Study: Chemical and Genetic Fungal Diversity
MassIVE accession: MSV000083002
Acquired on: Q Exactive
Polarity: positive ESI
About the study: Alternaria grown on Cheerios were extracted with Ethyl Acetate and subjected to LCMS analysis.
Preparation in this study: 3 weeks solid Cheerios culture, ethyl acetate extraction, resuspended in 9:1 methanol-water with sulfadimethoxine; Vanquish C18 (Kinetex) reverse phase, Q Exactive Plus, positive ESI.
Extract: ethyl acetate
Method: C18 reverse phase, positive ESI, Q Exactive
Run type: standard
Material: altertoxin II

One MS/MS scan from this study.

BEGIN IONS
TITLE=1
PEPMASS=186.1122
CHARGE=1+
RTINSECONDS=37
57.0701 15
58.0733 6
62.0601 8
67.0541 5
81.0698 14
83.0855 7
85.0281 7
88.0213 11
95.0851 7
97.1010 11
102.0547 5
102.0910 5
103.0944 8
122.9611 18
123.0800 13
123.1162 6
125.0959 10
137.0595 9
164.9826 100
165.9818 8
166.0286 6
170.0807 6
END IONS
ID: Ion formula C9H16NO3+; adduct and structure open. A better scan would help confirm this. Some main peaks are unassigned, so the spectrum may be mixed.
